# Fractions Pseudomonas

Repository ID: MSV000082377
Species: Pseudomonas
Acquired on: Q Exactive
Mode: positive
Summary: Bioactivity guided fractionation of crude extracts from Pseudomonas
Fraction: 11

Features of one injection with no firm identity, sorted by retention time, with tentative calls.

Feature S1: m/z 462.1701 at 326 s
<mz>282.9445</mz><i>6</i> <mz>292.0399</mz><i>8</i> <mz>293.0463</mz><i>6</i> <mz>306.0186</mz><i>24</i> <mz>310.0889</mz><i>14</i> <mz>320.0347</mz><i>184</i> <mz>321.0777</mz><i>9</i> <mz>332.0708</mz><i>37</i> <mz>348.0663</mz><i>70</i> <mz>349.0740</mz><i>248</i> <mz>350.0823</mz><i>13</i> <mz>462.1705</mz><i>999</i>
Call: Tentative formulas, best first: C30H24NO4+ 0.77. Top candidate: [M+H]+ of C30H23NO4.

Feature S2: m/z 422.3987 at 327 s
<mz>85.1012</mz><i>37</i> <mz>97.0285</mz><i>39</i> <mz>139.0754</mz><i>11</i> <mz>167.1065</mz><i>183</i>[C10H15O2+] <mz>185.1172</mz><i>90</i> <mz>186.2215</mz><i>999</i>[C12H28N+] <mz>237.1847</mz><i>364</i>[C15H25O2+] <mz>404.1737</mz><i>105</i> <mz>422.3984</mz><i>97</i>[C27H52NO2+ (precursor)]
Call: Ion formula probably C27H52NO2+.

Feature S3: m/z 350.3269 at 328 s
<mz>83.0856</mz><i>11</i> <mz>85.1012</mz><i>471</i>[C6H13+] <mz>87.0440</mz><i>18</i> <mz>89.0597</mz><i>781</i> <mz>97.1014</mz><i>11</i> <mz>99.1167</mz><i>43</i>[C7H15+] <mz>107.0701</mz><i>48</i>[C4H11O3+] <mz>111.1169</mz><i>13</i> <mz>113.1323</mz><i>30</i> <mz>127.1481</mz><i>19</i> <mz>133.0858</mz><i>236</i> <mz>151.0964</mz><i>999</i>[C6H15O4+] <mz>185.1538</mz><i>43</i>[C11H21O2+] <mz>333.2998</mz><i>188</i>[C19H41O4+ (loss of NH3)]
Call: [M+NH4]+ of C19H40O4; a weak lead is 2-[2-(2-tridecoxyethoxy)ethoxy]ethanol, CCCCCCCCCCCCCOCCOCCOCCO or something close to it. Likely class: Organooxygen compounds.
Candidates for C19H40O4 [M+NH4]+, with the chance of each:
- 2-[2-(2-tridecoxyethoxy)ethoxy]ethanol, CCCCCCCCCCCCCOCCOCCOCCO 0.57
- something else 0.43

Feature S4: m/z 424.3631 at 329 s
<mz>85.1014</mz><i>170</i>[C6H13+] <mz>89.0597</mz><i>999</i> <mz>107.0701</mz><i>24</i> <mz>119.9439</mz><i>22</i> <mz>133.0858</mz><i>517</i> <mz>149.0232</mz><i>24</i> <mz>151.0962</mz><i>27</i> <mz>177.1114</mz><i>92</i> <mz>190.0319</mz><i>88</i> <mz>201.0911</mz><i>35</i> <mz>212.9312</mz><i>20</i> <mz>230.0285</mz><i>26</i> <mz>239.1481</mz><i>204</i>[C10H23O6+] <mz>257.2477</mz><i>32</i> <mz>271.1688</mz><i>23</i> <mz>288.1935</mz><i>24</i> <mz>294.0937</mz><i>84</i> <mz>327.4072</mz><i>20</i> <mz>377.0562</mz><i>27</i> <mz>392.0779</mz><i>236</i> <mz>406.1753</mz><i>28</i> <mz>407.3355</mz><i>222</i>[C22H47O6+ (loss of NH3)] <mz>424.3573</mz><i>99</i>
Call: [M+NH4]+ of C22H46O6; a weak lead is Laureth-5, CCCCCCCCCCCCOCCOCCOCCOCCOCCO or something close to it. Likely class: Organooxygen compounds.
Candidates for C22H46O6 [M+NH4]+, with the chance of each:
- Laureth-5, CCCCCCCCCCCCOCCOCCOCCOCCOCCO 0.63
- something else 0.37

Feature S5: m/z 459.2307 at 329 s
<mz>85.0058</mz><i>16</i> <mz>91.0542</mz><i>28</i> <mz>93.0700</mz><i>16</i> <mz>95.0855</mz><i>17</i> <mz>101.0028</mz><i>16</i> <mz>105.0699</mz><i>20</i> <mz>117.0697</mz><i>250</i>[C9H9+] <mz>128.0623</mz><i>62</i> <mz>131.0853</mz><i>16</i> <mz>143.0854</mz><i>453</i>[C11H11+] <mz>144.0885</mz><i>22</i> <mz>161.0959</mz><i>999</i>[C11H13O+] <mz>162.0993</mz><i>54</i> <mz>163.1026</mz><i>20</i> <mz>178.0319</mz><i>59</i>[C9H8NOS+] <mz>190.0317</mz><i>189</i>[C10H8NOS+] <mz>205.0428</mz><i>72</i>[C10H9N2OS+] <mz>206.0269</mz><i>102</i>[C10H8NO2S+] <mz>220.2057</mz><i>18</i> <mz>236.2004</mz><i>63</i>[C15H26NO+] <mz>258.0948</mz><i>16</i> <mz>264.1944</mz><i>52</i>[C16H26NO2+] <mz>279.2713</mz><i>17</i> <mz>329.1334</mz><i>138</i> <mz>441.2209</mz><i>208</i>[C25H33N2O3S+ (loss of H2O)] <mz>459.2300</mz><i>230</i>[C25H35N2O4S+ (precursor)]
Call: Ion formula probably C25H35N2O4S+.

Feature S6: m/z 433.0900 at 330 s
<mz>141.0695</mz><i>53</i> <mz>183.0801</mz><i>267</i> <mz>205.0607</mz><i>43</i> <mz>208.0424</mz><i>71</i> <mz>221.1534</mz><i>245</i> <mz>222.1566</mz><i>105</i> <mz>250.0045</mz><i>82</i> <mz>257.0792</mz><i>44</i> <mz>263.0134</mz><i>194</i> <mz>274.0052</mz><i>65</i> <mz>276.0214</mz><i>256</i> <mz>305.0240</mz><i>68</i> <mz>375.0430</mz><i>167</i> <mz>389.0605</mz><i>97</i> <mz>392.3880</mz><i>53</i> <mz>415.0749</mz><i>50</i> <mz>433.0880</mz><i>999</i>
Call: Tentative formulas, best first: C16H21N2O10S+ 0.14. Small ions: 141.0695 C11H9+.

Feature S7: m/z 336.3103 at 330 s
<mz>79.0543</mz><i>16</i> <mz>81.0700</mz><i>154</i>[C6H9+] <mz>83.0856</mz><i>78</i>[C6H11+] <mz>85.1012</mz><i>186</i>[C6H13+] <mz>89.0596</mz><i>999</i> <mz>93.0697</mz><i>25</i> <mz>95.0852</mz><i>104</i>[C7H11+] <mz>97.0648</mz><i>14</i> <mz>97.0810</mz><i>11</i> <mz>97.1011</mz><i>67</i>[C7H13+] <mz>105.0700</mz><i>14</i> <mz>107.0700</mz><i>14</i> <mz>109.1012</mz><i>75</i>[C8H13+] <mz>111.0805</mz><i>15</i> <mz>111.1166</mz><i>28</i> <mz>119.0853</mz><i>25</i> <mz>121.1013</mz><i>28</i> <mz>123.1168</mz><i>25</i> <mz>128.1076</mz><i>13</i> <mz>133.0858</mz><i>234</i> <mz>133.1008</mz><i>49</i>[C10H13+] <mz>135.1171</mz><i>21</i> <mz>151.0963</mz><i>700</i>[C6H15O4+] <mz>301.2900</mz><i>23</i> <mz>319.2813</mz><i>131</i> <mz>334.7821</mz><i>14</i>
Call: [M+NH4]+ of C18H38O4; probably Triethylene Glycol Monododecyl Ether, CCCCCCCCCCCCOCCOCCOCCO or a near isomer. Likely class: Organooxygen compounds.
Candidates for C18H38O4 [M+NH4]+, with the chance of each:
- Triethylene Glycol Monododecyl Ether, CCCCCCCCCCCCOCCOCCOCCO 0.78
- 2-[2-[2-(3-methylundecoxy)ethoxy]ethoxy]ethanol, CCCCCCCCC(C)CCOCCOCCOCCO 0.03
- something else 0.19

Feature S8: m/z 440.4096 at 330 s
<mz>81.0699</mz><i>23</i>[C6H9+] <mz>85.1012</mz><i>22</i>[C6H13+] <mz>95.0854</mz><i>29</i>[C7H11+] <mz>97.0646</mz><i>14</i>[C6H9O+] <mz>107.0853</mz><i>13</i>[C8H11+] <mz>109.1010</mz><i>36</i>[C8H13+] <mz>113.0959</mz><i>13</i>[C7H13O+] <mz>121.1011</mz><i>13</i>[C9H13+] <mz>123.1165</mz><i>17</i>[C9H15+] <mz>142.1221</mz><i>9</i> <mz>186.2213</mz><i>58</i>[C12H28N+] <mz>191.0523</mz><i>9</i> <mz>193.1946</mz><i>11</i>[C14H25+] <mz>208.2058</mz><i>15</i>[C14H26N+] <mz>209.1897</mz><i>9</i> <mz>224.2375</mz><i>10</i> <mz>236.2003</mz><i>21</i>[C15H26NO+] <mz>237.1842</mz><i>9</i> <mz>254.2111</mz><i>112</i>[C15H28NO2+] <mz>298.0527</mz><i>12</i> <mz>310.0889</mz><i>87</i> <mz>328.0995</mz><i>25</i> <mz>362.3777</mz><i>17</i>[C25H48N+ (loss of C2H6O3)] <mz>376.3935</mz><i>10</i> <mz>404.3874</mz><i>17</i>[C27H50NO+ (loss of 2 H2O)] <mz>422.1796</mz><i>12</i> <mz>422.3986</mz><i>260</i>[C27H52NO2+ (loss of H2O)] <mz>440.4092</mz><i>999</i>[C27H54NO3+ (precursor)]
Call: [M+H]+ of C27H53NO3; a weak lead is 9-(octadecylamino)-9-oxononanoic acid, CCCCCCCCCCCCCCCCCCNC(=O)CCCCCCCC(=O)O or something close to it.

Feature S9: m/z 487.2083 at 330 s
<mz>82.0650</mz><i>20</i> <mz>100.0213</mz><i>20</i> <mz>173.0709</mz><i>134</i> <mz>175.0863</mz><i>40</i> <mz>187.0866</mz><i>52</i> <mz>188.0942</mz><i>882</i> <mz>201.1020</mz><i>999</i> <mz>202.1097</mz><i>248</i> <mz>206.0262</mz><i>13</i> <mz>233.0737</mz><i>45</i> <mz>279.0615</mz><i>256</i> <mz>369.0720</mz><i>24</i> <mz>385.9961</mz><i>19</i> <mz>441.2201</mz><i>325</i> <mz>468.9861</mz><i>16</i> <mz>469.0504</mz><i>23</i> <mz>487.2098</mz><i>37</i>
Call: Tentative formulas, best first: C26H35N2O3S2+ 0.10.

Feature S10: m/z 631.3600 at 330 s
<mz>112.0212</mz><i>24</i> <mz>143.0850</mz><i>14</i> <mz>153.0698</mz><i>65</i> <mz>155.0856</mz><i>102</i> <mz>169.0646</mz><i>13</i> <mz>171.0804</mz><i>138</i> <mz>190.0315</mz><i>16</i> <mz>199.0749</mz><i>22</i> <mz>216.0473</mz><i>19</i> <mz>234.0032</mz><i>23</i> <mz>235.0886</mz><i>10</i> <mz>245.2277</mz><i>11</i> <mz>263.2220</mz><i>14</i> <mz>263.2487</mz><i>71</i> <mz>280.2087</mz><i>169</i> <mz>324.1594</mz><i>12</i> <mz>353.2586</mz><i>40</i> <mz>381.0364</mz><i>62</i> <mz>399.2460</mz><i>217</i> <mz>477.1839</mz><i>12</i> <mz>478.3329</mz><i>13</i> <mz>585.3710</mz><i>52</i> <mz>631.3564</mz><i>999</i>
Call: Small ions: 155.0856 C12H11+, 143.0850 C11H11+.

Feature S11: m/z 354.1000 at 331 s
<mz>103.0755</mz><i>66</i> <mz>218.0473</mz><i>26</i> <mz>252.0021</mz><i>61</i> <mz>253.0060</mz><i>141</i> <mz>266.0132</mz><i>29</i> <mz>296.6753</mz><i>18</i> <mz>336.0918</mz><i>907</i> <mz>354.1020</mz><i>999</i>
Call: Tentative formulas, best first: C16H18ClFN3O3+ 0.42. Small ions: 103.0755 C5H11O2+.

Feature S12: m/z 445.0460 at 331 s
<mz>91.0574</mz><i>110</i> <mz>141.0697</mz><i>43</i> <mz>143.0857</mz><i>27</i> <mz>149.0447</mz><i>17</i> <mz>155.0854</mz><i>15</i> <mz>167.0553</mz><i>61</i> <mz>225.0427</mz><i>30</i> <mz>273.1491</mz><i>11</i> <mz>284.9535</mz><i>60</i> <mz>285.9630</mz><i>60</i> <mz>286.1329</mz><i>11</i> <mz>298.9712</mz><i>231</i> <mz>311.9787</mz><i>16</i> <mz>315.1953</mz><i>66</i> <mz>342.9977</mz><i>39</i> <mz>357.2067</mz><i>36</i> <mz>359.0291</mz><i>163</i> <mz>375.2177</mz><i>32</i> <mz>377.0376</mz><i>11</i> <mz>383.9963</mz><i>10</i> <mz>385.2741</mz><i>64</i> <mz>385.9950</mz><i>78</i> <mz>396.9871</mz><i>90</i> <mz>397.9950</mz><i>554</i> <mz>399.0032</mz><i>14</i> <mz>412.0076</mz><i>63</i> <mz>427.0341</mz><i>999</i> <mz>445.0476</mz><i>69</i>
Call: Tentative formulas, best first: C18H18KN2O7S+ 0.08. Precursor loses H2O to 427.0341.

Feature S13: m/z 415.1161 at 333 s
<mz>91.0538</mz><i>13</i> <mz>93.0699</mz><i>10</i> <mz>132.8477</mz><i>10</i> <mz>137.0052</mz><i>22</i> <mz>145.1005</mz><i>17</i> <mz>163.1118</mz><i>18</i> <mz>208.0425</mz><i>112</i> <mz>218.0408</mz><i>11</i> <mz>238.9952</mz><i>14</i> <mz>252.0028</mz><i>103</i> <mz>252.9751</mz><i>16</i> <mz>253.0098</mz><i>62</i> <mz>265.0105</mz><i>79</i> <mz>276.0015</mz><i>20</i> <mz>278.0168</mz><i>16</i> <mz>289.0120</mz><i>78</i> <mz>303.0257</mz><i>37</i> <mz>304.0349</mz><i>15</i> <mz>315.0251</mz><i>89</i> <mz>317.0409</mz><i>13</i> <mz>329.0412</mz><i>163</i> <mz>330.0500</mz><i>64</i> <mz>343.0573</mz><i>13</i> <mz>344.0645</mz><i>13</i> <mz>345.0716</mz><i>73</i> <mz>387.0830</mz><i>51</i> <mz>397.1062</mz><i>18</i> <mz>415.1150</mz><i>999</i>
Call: Tentative formulas, best first: C18H24O9P+ 0.55. Top candidate: [M+H]+ of C18H23O9P. Under C18H24O9P+: main product ions: 397.1062 C18H22O8P+, 387.0830 C16H20O9P+, 345.0716 C14H18O8P+, 343.0573 C14H16O8P+, 329.0412 C13H14O8P+, 317.0409 C12H14O8P+, 315.0251 C12H12O8P+, 303.0257 C11H12O8P+, 289.0120 C10H10O8P+, 265.0105 C8H10O8P+, 253.0098 C7H10O8P+, 252.9751 C6H6O9P+, 238.9952 C6H8O8P+, 163.1118 C11H15O+, 145.1005 C11H13+, 93.0699 C7H9+, 91.0538 C7H7+. Precursor loses H2O to 397.1062.

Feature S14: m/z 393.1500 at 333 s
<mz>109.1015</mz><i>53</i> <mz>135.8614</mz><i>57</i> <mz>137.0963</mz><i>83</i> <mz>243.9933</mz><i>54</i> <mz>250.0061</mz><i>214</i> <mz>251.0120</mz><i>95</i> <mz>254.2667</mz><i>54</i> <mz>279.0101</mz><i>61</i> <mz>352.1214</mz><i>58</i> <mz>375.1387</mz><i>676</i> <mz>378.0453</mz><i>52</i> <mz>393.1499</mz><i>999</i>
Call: Tentative formulas, best first: C15H25N2O10+ 0.75. Top candidate: [M+H]+ of C15H24N2O10. Under C15H25N2O10+: main product ions: 375.1387 C15H23N2O9+, 279.0101 C7H7N2O10+, 137.0963 C9H13O+, 109.1015 C8H13+. Precursor loses H2O to 375.1387.

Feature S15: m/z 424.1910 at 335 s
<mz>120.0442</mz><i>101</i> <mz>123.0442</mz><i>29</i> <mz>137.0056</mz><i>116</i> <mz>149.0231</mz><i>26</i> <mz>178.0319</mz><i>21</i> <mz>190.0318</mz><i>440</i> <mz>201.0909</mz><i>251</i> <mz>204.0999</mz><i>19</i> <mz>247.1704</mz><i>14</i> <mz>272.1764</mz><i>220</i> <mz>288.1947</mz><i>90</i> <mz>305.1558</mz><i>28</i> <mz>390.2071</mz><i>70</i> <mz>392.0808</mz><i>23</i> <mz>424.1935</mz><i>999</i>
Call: Small ions: 123.0442 C7H7O2+.
